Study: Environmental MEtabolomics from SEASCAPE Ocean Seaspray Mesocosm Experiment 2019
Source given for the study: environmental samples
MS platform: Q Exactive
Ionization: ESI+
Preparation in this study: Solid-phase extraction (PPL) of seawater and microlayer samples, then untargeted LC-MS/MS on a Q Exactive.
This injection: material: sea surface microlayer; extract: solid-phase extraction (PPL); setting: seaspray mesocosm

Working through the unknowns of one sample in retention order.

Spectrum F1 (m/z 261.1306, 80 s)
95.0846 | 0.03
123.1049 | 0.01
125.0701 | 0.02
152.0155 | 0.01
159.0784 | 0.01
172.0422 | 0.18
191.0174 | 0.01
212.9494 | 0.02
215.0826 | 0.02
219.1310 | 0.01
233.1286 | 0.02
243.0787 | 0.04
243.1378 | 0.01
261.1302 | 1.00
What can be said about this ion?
The ion is C10H22NaO6+. This ion alone may not settle the call.

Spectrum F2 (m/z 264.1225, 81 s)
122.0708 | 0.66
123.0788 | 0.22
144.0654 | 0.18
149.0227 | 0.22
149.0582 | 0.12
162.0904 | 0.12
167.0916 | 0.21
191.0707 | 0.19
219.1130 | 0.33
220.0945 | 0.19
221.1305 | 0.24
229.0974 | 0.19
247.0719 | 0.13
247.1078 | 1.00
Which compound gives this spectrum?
The ion is C14H18NO4+. A better scan would help confirm this. Some main peaks are unassigned, so the spectrum may be mixed.

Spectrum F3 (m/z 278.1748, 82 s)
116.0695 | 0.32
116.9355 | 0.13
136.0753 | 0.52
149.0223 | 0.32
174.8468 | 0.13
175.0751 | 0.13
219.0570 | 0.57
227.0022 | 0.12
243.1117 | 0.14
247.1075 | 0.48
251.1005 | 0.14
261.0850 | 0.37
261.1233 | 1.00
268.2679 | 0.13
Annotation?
C16H24NO3+; most likely C16H23NO3 as [M+H]+. No structure assigned. Some main peaks are unassigned, so the spectrum may be mixed.

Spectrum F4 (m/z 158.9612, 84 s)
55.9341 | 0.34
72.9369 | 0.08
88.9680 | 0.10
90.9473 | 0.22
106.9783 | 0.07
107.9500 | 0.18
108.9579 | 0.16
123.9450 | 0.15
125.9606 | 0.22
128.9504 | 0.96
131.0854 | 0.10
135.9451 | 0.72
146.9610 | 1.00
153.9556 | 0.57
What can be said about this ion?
Likely inorganic or metal-containing ion.

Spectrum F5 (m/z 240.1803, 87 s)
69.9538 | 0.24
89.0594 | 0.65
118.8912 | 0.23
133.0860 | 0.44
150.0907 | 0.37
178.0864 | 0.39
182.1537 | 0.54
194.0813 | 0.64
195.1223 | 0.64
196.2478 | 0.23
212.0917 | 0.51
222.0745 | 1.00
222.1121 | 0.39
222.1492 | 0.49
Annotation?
Ion formula probably C10H26NO5+. A better scan would help confirm this.

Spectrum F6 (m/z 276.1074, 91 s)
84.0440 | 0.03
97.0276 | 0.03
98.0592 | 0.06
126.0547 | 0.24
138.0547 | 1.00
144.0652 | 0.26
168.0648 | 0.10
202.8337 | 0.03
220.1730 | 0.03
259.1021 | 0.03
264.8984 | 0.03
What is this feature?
[M+H-H2O]+ of C11H19NO8, probably N-Acetylmuramic Acid, CC(=O)NC1C(O)OC(CO)C(O)C1OC(C)C(=O)O. Likely class: Organooxygen compounds.
Peak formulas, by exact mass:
  98.0592 C5H8NO+
  126.0547 C6H8NO2+
  138.0547 C7H8NO2+
  144.0652 C6H10NO3+
  168.0648 C8H10NO3+
Possible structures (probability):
  N-Acetylmuramic Acid, CC(=O)NC1C(O)OC(CO)C(O)C1OC(C)C(=O)O as [M+H-H2O]+ (75%)
  CC(O)=NC1C2OCC(O2)C(O)C1OC(C)C(=O)O as [M+H]+ (13%)
  something else (12%)

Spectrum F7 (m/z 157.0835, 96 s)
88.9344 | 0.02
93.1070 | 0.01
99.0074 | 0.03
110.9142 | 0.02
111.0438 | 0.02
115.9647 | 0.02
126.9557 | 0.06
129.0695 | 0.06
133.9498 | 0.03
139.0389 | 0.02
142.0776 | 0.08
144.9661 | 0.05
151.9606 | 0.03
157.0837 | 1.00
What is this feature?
Low-mass fragments fit 111.0438 C6H7O2+. No confident formula. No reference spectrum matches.

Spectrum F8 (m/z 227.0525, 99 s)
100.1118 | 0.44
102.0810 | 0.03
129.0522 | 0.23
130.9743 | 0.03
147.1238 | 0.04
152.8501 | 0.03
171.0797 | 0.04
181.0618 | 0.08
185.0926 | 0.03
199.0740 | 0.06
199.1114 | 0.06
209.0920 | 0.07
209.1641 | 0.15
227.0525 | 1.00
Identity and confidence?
C8H12NaO6+; most likely C8H12O6 as [M+Na]+. No structure assigned.

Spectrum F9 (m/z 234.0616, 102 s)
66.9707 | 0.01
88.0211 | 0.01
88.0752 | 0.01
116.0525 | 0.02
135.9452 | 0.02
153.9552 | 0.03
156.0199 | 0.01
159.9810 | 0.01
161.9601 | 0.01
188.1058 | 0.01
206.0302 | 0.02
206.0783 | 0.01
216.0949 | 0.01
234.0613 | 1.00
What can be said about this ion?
Precursor loses C2H4 to 206.0302. Low-mass fragments fit 88.0752 C4H10NO+. No confident formula. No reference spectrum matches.

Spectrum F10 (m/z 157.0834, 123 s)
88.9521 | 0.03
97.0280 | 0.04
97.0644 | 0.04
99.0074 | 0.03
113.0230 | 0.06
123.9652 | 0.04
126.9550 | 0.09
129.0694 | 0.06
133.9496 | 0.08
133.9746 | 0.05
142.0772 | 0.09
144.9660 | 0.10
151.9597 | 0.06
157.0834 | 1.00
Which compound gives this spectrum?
Low-mass fragments fit 97.0280 C5H5O2+. No confident formula. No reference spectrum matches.

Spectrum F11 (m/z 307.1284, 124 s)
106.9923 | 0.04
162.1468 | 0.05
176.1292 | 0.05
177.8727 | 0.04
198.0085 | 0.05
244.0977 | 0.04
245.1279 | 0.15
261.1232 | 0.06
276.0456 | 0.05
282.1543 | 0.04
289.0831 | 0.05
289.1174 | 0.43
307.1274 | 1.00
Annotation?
C15H19N2O5+; most likely C15H18N2O5 as [M+H]+. No structure assigned.
Peak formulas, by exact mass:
  245.1279 C14H17N2O2+
  261.1232 C14H17N2O3+
  289.1174 C15H17N2O4+
  307.1274 precursor

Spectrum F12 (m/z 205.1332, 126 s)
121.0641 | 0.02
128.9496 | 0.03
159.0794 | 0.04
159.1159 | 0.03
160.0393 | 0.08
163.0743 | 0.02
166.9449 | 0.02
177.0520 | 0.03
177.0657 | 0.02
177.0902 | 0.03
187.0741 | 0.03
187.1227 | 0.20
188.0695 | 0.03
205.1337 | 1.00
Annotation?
Ion formula probably C12H17N2O+.

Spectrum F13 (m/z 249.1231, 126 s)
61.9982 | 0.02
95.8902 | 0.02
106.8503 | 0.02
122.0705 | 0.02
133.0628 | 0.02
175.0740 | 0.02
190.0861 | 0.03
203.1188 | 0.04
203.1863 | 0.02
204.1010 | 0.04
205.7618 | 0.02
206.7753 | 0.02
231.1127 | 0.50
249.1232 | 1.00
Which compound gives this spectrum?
C13H17N2O3+; most likely C13H16N2O3 as [M+H]+. No structure assigned. A better scan would help confirm this.
Peak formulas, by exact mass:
  175.0740 C11H11O2+
  190.0861 C11H12NO2+
  204.1010 C12H14NO2+
  231.1127 C13H15N2O2+
  249.1232 precursor

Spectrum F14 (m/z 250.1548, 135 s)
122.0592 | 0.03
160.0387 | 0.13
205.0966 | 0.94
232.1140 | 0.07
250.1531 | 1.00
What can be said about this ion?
Precursor loses C2H7N to 205.0966. Candidate ion formulas, none certain: C13H20N3O2+ (31% of fragment height). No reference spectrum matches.

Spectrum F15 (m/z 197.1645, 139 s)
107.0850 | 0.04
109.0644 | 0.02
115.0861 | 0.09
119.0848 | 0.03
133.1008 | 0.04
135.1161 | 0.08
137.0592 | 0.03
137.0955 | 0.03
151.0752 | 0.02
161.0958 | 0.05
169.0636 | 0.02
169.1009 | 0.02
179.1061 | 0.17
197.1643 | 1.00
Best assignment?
Low-mass fragments fit 137.0955 C9H13O+, 135.1161 C10H15+, 115.0861 C5H11N2O+, 109.0644 C7H9O+, 107.0850 C8H11+. No confident formula. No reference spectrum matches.

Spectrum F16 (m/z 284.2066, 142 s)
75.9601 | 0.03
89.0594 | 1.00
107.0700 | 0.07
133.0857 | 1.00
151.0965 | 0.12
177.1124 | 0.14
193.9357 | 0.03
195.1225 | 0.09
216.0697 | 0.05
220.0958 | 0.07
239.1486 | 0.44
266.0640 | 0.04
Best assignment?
[M+NH4]+ of C12H26O6; best candidate, uncertain: 3,6,9,12,15-Pentaoxaheptadecan-1-ol, CCOCCOCCOCCOCCOCCO. Likely class: Organooxygen compounds.
Peak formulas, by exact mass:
  89.0594 C4H9O2+
  107.0700 C4H11O3+
  133.0857 C6H13O3+
  151.0965 C6H15O4+
  195.1225 C8H19O5+
  239.1486 C10H23O6+
Possible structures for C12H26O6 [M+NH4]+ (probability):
  3,6,9,12,15-Pentaoxaheptadecan-1-ol, CCOCCOCCOCCOCCOCCO (54%)
  something else (46%)

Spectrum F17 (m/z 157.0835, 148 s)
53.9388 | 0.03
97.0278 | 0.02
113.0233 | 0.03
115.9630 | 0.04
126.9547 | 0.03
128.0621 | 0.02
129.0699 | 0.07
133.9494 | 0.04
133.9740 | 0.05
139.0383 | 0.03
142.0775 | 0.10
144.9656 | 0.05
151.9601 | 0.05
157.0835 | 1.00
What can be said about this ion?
Low-mass fragments fit 97.0278 C5H5O2+. No confident formula. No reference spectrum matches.

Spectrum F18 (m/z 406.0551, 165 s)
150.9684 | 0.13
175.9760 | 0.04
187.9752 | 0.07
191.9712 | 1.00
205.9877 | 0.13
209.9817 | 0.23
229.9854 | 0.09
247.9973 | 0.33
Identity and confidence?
Likely inorganic or metal-containing ion.

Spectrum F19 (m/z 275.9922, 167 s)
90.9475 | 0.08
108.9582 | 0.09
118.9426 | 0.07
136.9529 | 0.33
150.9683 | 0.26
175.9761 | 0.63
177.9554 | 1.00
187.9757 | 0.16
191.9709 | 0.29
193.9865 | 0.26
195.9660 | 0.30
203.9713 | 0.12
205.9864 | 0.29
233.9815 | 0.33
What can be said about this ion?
Likely inorganic or metal-containing ion.

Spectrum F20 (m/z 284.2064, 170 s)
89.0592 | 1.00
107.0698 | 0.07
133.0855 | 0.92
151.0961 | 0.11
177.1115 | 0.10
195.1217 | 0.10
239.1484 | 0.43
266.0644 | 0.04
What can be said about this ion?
[M+NH4]+ of C12H26O6; best candidate, uncertain: 3,6,9,12,15-Pentaoxaheptadecan-1-ol, CCOCCOCCOCCOCCOCCO. Likely class: Organooxygen compounds.
Peak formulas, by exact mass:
  89.0592 C4H9O2+
  107.0698 C4H11O3+
  133.0855 C6H13O3+
  151.0961 C6H15O4+
  195.1217 C8H19O5+
  239.1484 C10H23O6+
Possible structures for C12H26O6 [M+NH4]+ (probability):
  3,6,9,12,15-Pentaoxaheptadecan-1-ol, CCOCCOCCOCCOCCOCCO (54%)
  something else (46%)

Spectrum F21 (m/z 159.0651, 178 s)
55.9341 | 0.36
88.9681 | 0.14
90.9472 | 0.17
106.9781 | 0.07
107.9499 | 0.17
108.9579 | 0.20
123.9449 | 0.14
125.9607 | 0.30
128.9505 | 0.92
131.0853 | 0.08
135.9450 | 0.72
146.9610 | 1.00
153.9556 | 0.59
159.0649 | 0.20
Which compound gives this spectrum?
Likely inorganic or metal-containing ion.

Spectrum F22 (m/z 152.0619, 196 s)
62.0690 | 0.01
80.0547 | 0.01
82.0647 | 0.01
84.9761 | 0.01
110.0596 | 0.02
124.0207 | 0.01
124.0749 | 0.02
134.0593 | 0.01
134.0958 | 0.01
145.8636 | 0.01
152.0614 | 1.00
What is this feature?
No confident formula. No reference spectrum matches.

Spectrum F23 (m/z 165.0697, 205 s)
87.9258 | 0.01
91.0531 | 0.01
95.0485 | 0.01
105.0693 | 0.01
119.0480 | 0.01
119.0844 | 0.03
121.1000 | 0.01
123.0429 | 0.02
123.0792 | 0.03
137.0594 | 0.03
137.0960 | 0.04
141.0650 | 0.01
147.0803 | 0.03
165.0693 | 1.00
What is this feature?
No confident formula. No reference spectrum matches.

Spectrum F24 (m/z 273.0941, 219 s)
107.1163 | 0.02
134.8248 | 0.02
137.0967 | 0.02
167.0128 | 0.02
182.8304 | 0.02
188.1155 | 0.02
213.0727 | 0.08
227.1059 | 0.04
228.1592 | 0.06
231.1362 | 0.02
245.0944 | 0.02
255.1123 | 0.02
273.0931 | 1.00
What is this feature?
Ion formula probably C10H18NaO7+. A better scan would help confirm this.

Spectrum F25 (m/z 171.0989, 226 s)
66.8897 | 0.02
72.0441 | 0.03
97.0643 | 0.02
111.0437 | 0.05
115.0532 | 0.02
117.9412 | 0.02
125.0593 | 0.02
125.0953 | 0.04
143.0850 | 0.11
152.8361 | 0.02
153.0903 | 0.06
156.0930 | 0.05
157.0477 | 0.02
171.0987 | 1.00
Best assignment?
Low-mass fragments fit 125.0953 C8H13O+, 125.0593 C7H9O2+, 111.0437 C6H7O2+, 97.0643 C6H9O+. No confident formula. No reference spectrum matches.

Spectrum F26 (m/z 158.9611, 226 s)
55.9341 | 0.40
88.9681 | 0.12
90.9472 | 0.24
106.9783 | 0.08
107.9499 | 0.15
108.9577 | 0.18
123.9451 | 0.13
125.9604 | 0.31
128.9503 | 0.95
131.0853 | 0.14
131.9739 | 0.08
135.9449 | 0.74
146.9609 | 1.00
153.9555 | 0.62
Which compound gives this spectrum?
Likely inorganic or metal-containing ion.

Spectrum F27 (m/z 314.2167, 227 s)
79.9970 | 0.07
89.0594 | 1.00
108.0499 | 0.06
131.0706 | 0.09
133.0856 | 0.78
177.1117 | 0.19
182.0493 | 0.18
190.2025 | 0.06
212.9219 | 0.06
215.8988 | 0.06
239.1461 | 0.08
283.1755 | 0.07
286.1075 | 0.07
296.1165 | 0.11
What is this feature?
C13H32NO7+; most likely C13H28O7 as [M+NH4]+. No structure assigned. A better scan would help confirm this.
Peak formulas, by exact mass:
  89.0594 C4H9O2+
  131.0706 C6H11O3+
  133.0856 C6H13O3+
Possible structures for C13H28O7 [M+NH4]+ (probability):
  hexaethylene glycol monomethyl ether, COCCOCCOCCOCCOCCOCCO (35%)
  something else (65%)

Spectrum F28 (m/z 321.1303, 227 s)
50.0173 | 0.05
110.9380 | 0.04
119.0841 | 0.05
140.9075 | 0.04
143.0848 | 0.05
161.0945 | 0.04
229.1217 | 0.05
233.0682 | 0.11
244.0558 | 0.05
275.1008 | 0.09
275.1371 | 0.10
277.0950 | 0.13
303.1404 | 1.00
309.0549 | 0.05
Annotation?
Ion formula probably C12H26KO7+. This ion alone may not settle the call.

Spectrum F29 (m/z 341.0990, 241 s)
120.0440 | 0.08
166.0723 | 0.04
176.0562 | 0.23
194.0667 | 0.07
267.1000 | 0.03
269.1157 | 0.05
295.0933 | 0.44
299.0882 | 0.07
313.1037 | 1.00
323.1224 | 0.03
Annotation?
[M+H]+ of C15H12N6O4; best candidate, uncertain: Nc1nc2ncc(CN(C=O)c3ccc(C(=O)O)cc3)nc2c(=O)[nH]1.
Peak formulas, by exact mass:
  120.0440 C7H6NO+
  176.0562 C7H6N5O+
  194.0667 C7H8N5O2+
  295.0933 C14H11N6O2+
  299.0882 C13H11N6O3+
  313.1037 C14H13N6O3+
Possible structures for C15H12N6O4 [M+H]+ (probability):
  Nc1nc2ncc(CN(C=O)c3ccc(C(=O)O)cc3)nc2c(=O)[nH]1 (56%)
  Nc1nc2ncc(CNc3ccc(C(=O)C(=O)O)cc3)nc2c(=O)[nH]1 (5%)
  something else (39%)
